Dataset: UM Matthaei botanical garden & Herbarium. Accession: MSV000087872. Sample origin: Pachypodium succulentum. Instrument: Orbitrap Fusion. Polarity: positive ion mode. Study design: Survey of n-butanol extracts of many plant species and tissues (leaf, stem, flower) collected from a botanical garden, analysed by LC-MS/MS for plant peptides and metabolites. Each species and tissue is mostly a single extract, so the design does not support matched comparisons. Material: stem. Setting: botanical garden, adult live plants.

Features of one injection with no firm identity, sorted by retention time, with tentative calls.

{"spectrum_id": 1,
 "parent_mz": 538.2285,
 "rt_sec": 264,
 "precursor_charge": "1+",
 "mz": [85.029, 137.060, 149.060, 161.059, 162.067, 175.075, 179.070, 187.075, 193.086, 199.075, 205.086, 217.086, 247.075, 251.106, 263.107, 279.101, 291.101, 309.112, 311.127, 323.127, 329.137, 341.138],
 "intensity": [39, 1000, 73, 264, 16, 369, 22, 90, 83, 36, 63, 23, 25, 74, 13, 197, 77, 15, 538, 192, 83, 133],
 "ann": ["", "C8H9O2+", "C9H9O2+", "C10H9O2+", "", "C11H11O2+", "", "C12H11O2+", "C11H13O3+", "", "C12H13O3+", "", "", "C17H15O2+", "", "C18H15O3+", "C19H15O3+", "", "C19H19O4+", "", "C19H21O5+", "C20H21O5+ (loss of C6H15NO6)"]}
Result: Tentatively COc1cc(C2Oc3c(OC)cc(C=CCO)cc3C2COC2OC(CO)C(O)C(O)C2O)ccc1O or a related isomer (C26H32O11, [M+NH4]+). Class: 2-arylbenzofuran flavonoids. (p = 0.51).
Ranked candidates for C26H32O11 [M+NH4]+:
  Dehydrodiconiferyl alcohol 4-O-beta-D-glucopyranoside, COc1cc(C2Oc3c(OC)cc(C=CCO)cc3C2CO)ccc1OC1OC(CO)C(O)C(O)C1O: 0.30
  COc1cc(C2Oc3c(OC)cc(C=CCO)cc3C2COC2OC(CO)C(O)C(O)C2O)ccc1O: 0.05
  COc1cc(C2Oc3c(OC)cc(C=CCOC4OC(CO)C(O)C(O)C4O)cc3C2CO)ccc1O: 0.05
  none of these: 0.60

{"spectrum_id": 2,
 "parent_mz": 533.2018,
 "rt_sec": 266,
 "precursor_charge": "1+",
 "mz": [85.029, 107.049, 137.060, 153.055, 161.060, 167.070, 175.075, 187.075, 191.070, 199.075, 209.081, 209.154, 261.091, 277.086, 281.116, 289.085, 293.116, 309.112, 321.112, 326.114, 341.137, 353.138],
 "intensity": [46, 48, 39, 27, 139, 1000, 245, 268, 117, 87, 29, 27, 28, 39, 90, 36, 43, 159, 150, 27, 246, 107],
 "ann": ["C4H5O2+", "C7H7O+", "", "", "C10H9O2+", "C9H11O3+", "C11H11O2+", "C12H11O2+", "C11H11O3+", "C13H11O2+", "", "", "", "", "C18H17O3+", "", "C19H17O3+", "C19H17O4+", "C20H17O4+", "", "C20H21O5+ (loss of C7H12O6)", "C21H21O5+ (loss of C6H12O6)"]}
Result: Tentatively COc1cc(C2Oc3c(OC)cc(C=CCO)cc3C2COC2OC(CO)C(O)C(O)C2O)cc(OC)c1O or a related isomer (C27H34O12, [M+H-H2O]+). Class: 2-arylbenzofuran flavonoids. (p = 0.51)

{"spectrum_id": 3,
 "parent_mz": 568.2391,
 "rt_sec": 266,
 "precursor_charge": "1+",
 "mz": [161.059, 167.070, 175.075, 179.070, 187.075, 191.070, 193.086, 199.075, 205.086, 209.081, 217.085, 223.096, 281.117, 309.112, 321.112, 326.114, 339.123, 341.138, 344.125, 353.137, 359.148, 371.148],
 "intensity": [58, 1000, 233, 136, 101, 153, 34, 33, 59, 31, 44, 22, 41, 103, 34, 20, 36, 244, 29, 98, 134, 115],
 "ann": ["C10H9O2+", "C9H11O3+", "C11H11O2+", "C10H11O3+", "C12H11O2+", "C11H11O3+", "", "", "C12H13O3+", "", "C13H13O3+", "", "C18H17O3+", "C19H17O4+", "", "", "", "C20H21O5+", "", "", "C20H23O6+", "C21H23O6+ (loss of C6H15NO6)"]}
Result: Tentatively Scorzonoside, COc1cc(C2Oc3c(OC)cc(C=CCO)cc3C2CO)cc(OC)c1OC1OC(CO)C(O)C(O)C1O or a related isomer (C27H34O12, [M+NH4]+). Class: 2-arylbenzofuran flavonoids. (p = 0.52).
Ranked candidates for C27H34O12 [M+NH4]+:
  Scorzonoside, COc1cc(C2Oc3c(OC)cc(C=CCO)cc3C2CO)cc(OC)c1OC1OC(CO)C(O)C(O)C1O: 0.13
  COc1cc(C2Oc3c(OC)cc(C=CCO)cc3C2COC2OC(CO)C(O)C(O)C2O)cc(OC)c1O: 0.04
  none of these: 0.83

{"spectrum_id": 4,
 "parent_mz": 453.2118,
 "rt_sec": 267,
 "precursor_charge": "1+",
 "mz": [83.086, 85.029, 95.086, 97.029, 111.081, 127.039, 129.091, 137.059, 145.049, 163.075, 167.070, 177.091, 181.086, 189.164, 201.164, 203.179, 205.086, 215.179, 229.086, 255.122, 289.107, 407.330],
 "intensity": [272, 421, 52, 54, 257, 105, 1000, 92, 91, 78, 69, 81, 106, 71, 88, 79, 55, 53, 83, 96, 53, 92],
 "ann": ["C6H11+", "C4H5O2+", "C7H11+", "C5H5O2+", "C7H11O+", "C6H7O3+", "C7H13O2+", "C8H9O2+", "", "C10H11O2+", "C9H11O3+", "C11H13O2+", "C10H13O3+", "C14H21+", "C15H21+", "C15H23+", "C12H13O3+", "C16H23+", "C14H13O3+", "C13H19O5+ (loss of C10H14O4)", "C16H17O5+ (loss of C7H16O4)", ""]}
Result: Ion formula probably C23H33O9+. Another ion of the same compound would help confirm this. (p = 0.81)

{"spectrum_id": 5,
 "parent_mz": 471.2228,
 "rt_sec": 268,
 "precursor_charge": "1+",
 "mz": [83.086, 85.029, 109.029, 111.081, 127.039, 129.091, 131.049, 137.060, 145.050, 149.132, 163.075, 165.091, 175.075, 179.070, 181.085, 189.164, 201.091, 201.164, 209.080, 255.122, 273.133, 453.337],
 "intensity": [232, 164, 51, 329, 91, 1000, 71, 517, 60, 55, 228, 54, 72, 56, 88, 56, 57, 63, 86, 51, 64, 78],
 "ann": ["C6H11+", "C4H5O2+", "C6H5O2+", "C7H11O+", "C6H7O3+", "C7H13O2+", "C9H7O+", "C8H9O2+", "", "C11H17+", "C10H11O2+", "C10H13O2+", "C11H11O2+", "C10H11O3+", "C10H13O3+", "C14H21+", "C13H13O2+", "C15H21+", "C11H13O4+", "C13H19O5+", "", ""]}
Result: Ion formula probably C24H31N4O6+. This scan alone may not settle the call. (p = 0.71)

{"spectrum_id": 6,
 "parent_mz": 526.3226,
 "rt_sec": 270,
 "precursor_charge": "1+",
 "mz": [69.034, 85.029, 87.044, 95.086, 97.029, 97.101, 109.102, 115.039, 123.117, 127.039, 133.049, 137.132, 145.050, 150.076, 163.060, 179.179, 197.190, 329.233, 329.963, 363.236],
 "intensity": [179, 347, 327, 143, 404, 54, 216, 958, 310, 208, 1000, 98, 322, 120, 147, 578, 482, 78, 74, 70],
 "ann": ["C4H5O+", "C4H5O2+", "C4H7O2+", "C7H11+", "C5H5O2+", "C7H13+", "C8H13+", "C5H7O3+", "C9H15+", "C6H7O3+", "C5H9O4+", "C10H17+", "", "C5H12NO4+", "C6H11O5+", "C13H23+", "C13H25O+", "C18H33O5+ (loss of C6H15NO6)", "", "C18H35O7+ (loss of C6H13NO4)"]}
Result: Tentatively CC(O)CCC1C(C)CC(OC2OC(COC3OCC(O)(CO)C3O)C(O)C(O)C2O)CC1(C)C or a related isomer (C24H44O11, [M+NH4]+). (p = 0.51)

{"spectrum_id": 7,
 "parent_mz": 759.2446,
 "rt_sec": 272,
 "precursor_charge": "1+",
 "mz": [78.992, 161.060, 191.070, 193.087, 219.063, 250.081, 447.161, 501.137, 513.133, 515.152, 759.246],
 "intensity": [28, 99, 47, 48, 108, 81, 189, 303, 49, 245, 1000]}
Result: Ranked ion formulas (unconfirmed): C48H36N2NaO6+ (95% of fragment height). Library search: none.

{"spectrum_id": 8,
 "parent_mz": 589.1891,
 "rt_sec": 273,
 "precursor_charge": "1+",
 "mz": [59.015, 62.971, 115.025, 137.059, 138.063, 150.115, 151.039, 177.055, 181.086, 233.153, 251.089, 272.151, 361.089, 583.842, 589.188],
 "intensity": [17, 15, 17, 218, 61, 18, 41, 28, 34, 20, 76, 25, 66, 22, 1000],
 "ann": ["", "", "", "C8H9O2+", "", "", "C8H7O3+", "C10H9O3+", "C10H13O3+", "C15H21O2+", "C11H16NaO5+", "", "C16H18NaO8+", "", "C27H34NaO13+ precursor"]}
Result: Ion formula probably C27H34NaO13+. (p = 0.83)
